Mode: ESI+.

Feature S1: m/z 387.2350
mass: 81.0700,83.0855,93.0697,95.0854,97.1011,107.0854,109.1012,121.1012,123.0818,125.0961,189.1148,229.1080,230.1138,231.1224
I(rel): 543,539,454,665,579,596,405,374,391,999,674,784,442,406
ann: C6H9+,C6H11+,C7H9+,C7H11+,C7H13+,C8H11+,C8H13+,-,-,-,-,C11H17O5+,-,C11H19O5+
-> Tentative composition C20H35O7+. Retention time: 4.4 min.

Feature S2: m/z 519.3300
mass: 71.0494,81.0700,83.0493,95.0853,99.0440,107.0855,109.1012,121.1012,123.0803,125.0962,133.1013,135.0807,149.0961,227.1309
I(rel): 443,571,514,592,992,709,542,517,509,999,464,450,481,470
ann: C4H7O+,C6H9+,C5H7O+,C7H11+,C5H7O2+,C8H11+,C8H13+,-,-,-,C10H13+,C9H11O+,-,-
-> Ion C30H47O7+, likely [M+H]+ of C30H46O7; structure open. Retention time: 4.4 min.
Chance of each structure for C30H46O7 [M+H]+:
- Cucurbitacin F, CC(C)(O)C=CC(=O)C(C)(O)C1C(O)CC2(C)C3CC=C4C(CC(O)C(O)C4(C)C)C3(C)C(=O)CC12C: 0.15
- not listed: 0.85

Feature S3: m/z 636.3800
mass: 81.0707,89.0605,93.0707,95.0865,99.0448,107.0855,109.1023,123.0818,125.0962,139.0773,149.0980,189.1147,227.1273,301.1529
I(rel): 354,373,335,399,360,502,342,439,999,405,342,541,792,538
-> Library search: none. No confident formula. By mass alone: 109.1023 C8H13+, 107.0855 C8H11+, 99.0448 C5H7O2+, 95.0865 C7H11+, 93.0707 C7H9+, 89.0605 C4H9O2+, 81.0707 C6H9+. Possible markers: 89.0605 (polyethylene glycol unit). Retention time: 4.4 min.

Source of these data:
Species: Homo sapiens
MS platform: Q Exactive
Preparation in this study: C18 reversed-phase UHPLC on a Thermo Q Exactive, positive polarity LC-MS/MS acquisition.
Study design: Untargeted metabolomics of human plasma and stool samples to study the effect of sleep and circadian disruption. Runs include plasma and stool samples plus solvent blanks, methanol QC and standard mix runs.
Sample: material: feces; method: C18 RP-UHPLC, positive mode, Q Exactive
Title: ONR HumanStudy
Tags: Sleep
Repository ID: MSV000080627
